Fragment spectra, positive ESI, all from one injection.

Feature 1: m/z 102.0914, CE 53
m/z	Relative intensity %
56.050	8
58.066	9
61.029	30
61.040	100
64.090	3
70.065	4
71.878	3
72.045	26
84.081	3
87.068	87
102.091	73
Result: The ion is C5H12NO+. The spectrum may be mixed. Eluted at 1214 s.

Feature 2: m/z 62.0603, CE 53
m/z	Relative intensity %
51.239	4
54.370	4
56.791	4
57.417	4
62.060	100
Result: The ion is C2H8NO+. Possibly formed in the source. Eluted at 1258 s.

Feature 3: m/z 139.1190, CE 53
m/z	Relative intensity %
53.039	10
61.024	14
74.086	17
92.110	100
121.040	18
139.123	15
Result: Unassigned. Eluted at 1274 s.

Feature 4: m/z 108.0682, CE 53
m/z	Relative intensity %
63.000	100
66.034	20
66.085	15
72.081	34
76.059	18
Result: Fragments with one fitting formula: 66.034 C4H4N+. The spectrum may be mixed. Eluted at 1737 s.

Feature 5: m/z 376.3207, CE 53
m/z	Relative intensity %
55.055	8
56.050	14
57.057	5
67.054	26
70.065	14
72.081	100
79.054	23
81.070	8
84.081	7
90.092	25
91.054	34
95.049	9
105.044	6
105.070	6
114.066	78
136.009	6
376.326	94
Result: Fragments with one fitting formula: 114.066 C4H8N3O+, 105.070 C8H9+, 95.049 C6H7O+, 91.054 C7H7+, 90.092 C4H12NO+, 84.081 C5H10N+, 81.070 C6H9+, 79.054 C6H7+, 72.081 C4H10N+, 70.065 C4H8N+, 67.054 C5H7+, 56.050 C3H6N+, 55.055 C4H7+. Commonly read as 91.054 (benzyl or tropylium), though other structures fit. Eluted at 1130 s.

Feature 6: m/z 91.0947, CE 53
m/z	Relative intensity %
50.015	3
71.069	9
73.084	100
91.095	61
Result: The ion is C4H12NO+. What was isolated is the M+1 isotope of that ion. Eluted at 1236 s.

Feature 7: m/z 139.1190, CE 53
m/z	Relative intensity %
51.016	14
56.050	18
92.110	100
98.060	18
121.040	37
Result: No annotation. Eluted at 1612 s.

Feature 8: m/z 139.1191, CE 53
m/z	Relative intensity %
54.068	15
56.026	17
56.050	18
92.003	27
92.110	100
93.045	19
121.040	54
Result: Not annotated. Eluted at 1746 s.

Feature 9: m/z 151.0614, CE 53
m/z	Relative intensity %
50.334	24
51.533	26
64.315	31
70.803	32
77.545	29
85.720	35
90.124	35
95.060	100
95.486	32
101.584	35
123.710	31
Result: The ion is C6H7N4O+. This scan alone may not settle the call. Some main peaks are unassigned, so the spectrum may be mixed. Eluted at 1888 s.

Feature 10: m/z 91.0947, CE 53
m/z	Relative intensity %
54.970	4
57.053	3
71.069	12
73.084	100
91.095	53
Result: The ion is C4H12NO+. What was isolated is the M+1 isotope of that ion. The spectrum may be mixed. Eluted at 1213 s.

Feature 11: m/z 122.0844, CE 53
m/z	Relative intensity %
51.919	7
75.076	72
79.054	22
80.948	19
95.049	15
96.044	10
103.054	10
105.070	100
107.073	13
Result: Fragments with one fitting formula: 79.054 C6H7+. The spectrum may be mixed. Eluted at 1937 s.

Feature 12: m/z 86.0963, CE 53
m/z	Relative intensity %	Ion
50.906	11
51.028	10
51.059	10
56.900	10
56.908	11
58.066	100	C3H8N+ (loss of C2H4)
59.971	12
86.096	35	C5H12N+ precursor
Result: Ion C5H12N+, likely [M+H]+ of C5H11N; structure open. The spectrum may be mixed. Eluted at 1872 s.
Possible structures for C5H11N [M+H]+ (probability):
0.09 2-ethyl-2-methylaziridine, CCC1(C)CN1
0.04 2-ethyl-3-methylaziridine, CCC1NC1C
0.87 something else

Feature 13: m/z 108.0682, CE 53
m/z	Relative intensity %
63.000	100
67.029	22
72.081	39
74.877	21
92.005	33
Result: Fragments with one fitting formula: 67.029 C3H3N2+. The spectrum may be mixed. Eluted at 1760 s.

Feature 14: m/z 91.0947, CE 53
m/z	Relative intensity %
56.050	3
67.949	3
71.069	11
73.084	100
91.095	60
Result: The ion is C4H12NO+. What was isolated is the M+1 isotope of that ion. Eluted at 1596 s.

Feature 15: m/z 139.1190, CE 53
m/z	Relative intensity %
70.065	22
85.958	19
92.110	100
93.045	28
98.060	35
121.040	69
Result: Not annotated. Eluted at 1949 s.

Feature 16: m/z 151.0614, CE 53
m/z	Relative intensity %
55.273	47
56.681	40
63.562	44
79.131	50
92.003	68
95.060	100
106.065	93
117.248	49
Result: The ion is C6H7N4O+. This scan alone may not settle the call. Some main peaks are unassigned, so the spectrum may be mixed. Eluted at 1198 s.

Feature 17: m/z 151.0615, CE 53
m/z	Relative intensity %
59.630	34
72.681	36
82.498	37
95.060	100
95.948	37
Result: Tentative composition C6H7N4O+. This scan alone may not settle the call. Some main peaks are unassigned, so the spectrum may be mixed. Eluted at 1798 s.

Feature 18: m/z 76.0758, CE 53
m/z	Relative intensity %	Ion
56.050	5
57.317	6
57.657	5
58.066	100	C3H8N+ (loss of H2O)
60.906	5
64.217	5
64.515	5
69.952	5
76.076	27	C3H10NO+ precursor
Result: Ion C3H10NO+, likely [M+H]+ of C3H9NO; structure open. Likely class: Organonitrogen compounds. The spectrum may be mixed. Eluted at 1606 s.
Possible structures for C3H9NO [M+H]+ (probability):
0.21 Trimethylamine N-oxide, C[N+](C)(C)[O-]
0.10 1-Amino-2-propanol, CC(O)CN
0.69 something else

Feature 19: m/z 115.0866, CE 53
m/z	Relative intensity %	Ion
56.050	28	C3H6N+ (loss of C2H5NO)
57.034	7	C3H5O+ (loss of C2H6N2)
57.070	15	C4H9+ (loss of CH2N2O)
70.065	85	C4H8N+ (loss of CH3NO)
71.061	8	C3H7N2+ (loss of C2H4O)
72.080	8	C4H10N+ (loss of HNCO)
74.060	99	C3H8NO+ (loss of C2H3N)
74.096	100
87.074	13
92.002	8
115.087	36	C5H11N2O+ precursor
Result: The ion is C5H11N2O+. The spectrum may be mixed. Eluted at 1423 s.

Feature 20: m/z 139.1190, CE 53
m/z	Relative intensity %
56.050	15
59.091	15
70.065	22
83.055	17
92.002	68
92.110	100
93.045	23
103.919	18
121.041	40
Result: Not annotated. Eluted at 1365 s.

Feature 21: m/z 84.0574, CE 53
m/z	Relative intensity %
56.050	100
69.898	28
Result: Ion C3H6N3+, likely [M+H]+ of C3H5N3; structure open. The spectrum may be mixed. Eluted at 1284 s.

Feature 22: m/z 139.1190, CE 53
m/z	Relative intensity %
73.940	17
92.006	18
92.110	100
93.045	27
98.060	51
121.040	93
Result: No annotation. Eluted at 1859 s.

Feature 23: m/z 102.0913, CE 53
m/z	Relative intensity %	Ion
56.050	4	C3H6N+ (loss of C2H6O)
58.065	13	C3H8N+ (loss of C2H4O)
61.029	23
61.040	100
70.065	7	C4H8N+ (loss of CH4O)
72.045	32	C3H6NO+ (loss of C2H6)
86.060	5	C4H8NO+ (loss of CH4)
87.068	88
102.092	77	C5H12NO+ precursor
Result: The ion is C5H12NO+. Eluted at 1551 s.

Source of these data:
Organism: Mus musculus
Acquired on: Thermo Q Exactive Orbitrap
Material: duodenum intestinal content
Treatment: vehicle (saline)
Time: 4 h after injection
Sample: chromatography: HILIC; Merck SeQuant ZIC-HILIC (150 x 2.1 mm, 5 µm); treatment group: Vehicle; sample source: Intestinal content
Study: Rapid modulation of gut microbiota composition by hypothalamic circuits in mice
